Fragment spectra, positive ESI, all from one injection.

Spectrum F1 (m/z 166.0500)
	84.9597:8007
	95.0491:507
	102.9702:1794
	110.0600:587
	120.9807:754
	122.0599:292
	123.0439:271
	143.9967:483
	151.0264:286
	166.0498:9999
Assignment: Likely calcium adduct ion: CaC2H12N3O3+. (p = 0.59). Observed at 261 s.

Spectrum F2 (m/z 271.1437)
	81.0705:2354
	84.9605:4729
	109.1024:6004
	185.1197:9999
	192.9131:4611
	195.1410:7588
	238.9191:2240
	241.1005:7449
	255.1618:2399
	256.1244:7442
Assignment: Small ions: 81.0705 C6H9+. Formula: undetermined. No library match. Observed at 262 s.

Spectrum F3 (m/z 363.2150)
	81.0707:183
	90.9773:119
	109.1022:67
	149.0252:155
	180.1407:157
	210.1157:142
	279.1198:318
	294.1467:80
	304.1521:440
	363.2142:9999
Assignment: Ion formula C19H32NaO5+; adduct and structure open. This ion alone may not settle the call. Observed at 262 s.

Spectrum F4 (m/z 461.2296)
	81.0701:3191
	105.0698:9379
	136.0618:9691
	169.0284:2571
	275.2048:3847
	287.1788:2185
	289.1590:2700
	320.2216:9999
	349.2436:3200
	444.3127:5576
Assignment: Small ions: 136.0618 C5H6N5+, 105.0698 C8H9+, 81.0701 C6H9+. Often a marker: 136.0618 (protonated adenine); isomers are possible. Formula: undetermined. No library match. Observed at 262 s.

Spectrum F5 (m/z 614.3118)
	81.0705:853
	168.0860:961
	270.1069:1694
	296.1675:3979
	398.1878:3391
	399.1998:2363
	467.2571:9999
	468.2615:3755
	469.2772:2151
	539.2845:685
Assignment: Best ion formula, uncertain: C29H48N3O9S+. This ion alone may not settle the call. (p = 0.65). Observed at 264 s.
Assigned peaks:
- 81.0705: C6H9+
- 168.0860: C5H14NO5+
- 270.1069: C15H16N3S+
- 296.1675: C16H26NO2S+
- 398.1878: C19H30N2O5S+•
- 467.2571: C24H39N2O5S+

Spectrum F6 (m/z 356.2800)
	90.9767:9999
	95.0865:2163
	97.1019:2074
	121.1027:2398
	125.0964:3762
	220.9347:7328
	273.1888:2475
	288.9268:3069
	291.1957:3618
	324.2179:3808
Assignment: Best ion formula, uncertain: C20H38NO4+. This scan alone may not settle the call. Much of the strong signal is not assigned to this ion. Observed at 267 s.

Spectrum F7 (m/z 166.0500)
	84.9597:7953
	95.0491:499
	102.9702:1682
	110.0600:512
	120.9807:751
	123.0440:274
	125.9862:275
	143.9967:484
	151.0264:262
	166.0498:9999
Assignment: Likely calcium adduct ion: CaC2H12N3O3+. (p = 0.59). Observed at 267 s.

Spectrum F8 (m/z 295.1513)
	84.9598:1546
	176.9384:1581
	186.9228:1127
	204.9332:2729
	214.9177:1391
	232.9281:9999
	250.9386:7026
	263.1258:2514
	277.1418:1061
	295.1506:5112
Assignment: Likely formula C14H24O5 ([M+Na]+, ion C14H24NaO5+). Much of the strong signal is not assigned to this ion. Observed at 267 s.

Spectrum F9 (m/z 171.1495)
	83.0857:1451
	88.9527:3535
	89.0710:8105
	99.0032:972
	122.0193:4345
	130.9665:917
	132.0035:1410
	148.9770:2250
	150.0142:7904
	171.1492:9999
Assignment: Best ion formula, uncertain: C9H19N2O+. The call may need more than this one scan. Observed at 268 s.

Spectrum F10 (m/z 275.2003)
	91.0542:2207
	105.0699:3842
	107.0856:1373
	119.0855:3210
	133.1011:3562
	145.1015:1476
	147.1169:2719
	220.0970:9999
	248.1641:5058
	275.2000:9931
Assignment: Ion formula C18H27O2+; adduct and structure open. (p = 1.00). Observed at 270 s.
Assigned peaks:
- 91.0542: C7H7+
- 105.0699: C8H9+
- 107.0856: C8H11+
- 119.0855: C9H11+
- 133.1011: C10H13+
- 145.1015: C11H13+
- 147.1169: C11H15+
- 275.2000: C18H27O2+ precursor

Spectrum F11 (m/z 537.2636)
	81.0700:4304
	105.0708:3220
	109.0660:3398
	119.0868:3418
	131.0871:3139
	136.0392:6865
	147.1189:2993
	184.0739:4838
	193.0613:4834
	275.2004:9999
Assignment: Small ions: 81.0700 C6H9+. Formula: undetermined. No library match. Observed at 271 s.

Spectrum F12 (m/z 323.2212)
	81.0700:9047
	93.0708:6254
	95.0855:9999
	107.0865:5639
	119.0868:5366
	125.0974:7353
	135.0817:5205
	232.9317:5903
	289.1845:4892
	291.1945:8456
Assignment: Ion formula C19H31O4+; adduct and structure open. This scan alone may not settle the call. Observed at 272 s.

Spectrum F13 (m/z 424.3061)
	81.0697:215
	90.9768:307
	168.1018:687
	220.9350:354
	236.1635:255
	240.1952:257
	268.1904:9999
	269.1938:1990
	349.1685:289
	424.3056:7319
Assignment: Formula candidates: C24H42NO5+ (score 0.67, explains 61%). If C24H42NO5+: main product ions: 268.1904 C15H26NO3+, 168.1018 C9H14NO2+. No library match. Observed at 273 s.

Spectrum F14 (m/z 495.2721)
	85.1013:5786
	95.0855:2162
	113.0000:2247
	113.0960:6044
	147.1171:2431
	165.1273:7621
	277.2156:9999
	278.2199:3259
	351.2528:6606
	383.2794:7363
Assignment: Small ions: 165.1273 C11H17O+, 147.1171 C11H15+, 113.0960 C7H13O+, 95.0855 C7H11+, 85.1013 C6H13+. Formula: undetermined. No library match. Observed at 273 s.

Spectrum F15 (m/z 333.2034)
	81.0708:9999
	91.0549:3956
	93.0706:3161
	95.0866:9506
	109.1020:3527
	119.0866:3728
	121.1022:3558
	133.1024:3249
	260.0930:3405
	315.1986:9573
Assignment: Small ions: 93.0706 C7H9+, 91.0549 C7H7+. Often a marker: 91.0549 (benzyl or tropylium); isomers are possible. Formula: undetermined. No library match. Observed at 273 s.

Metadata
Source: Zea mays with Bacillus subtilis
Instrument: Q-Exactive
Preparation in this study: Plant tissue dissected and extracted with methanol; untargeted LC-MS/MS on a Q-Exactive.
Treatment: Bacillus subtilis inoculation
Extract: methanol
Material: corn plant tissue
Study: Corn-Bacillus Interaction V
Keywords: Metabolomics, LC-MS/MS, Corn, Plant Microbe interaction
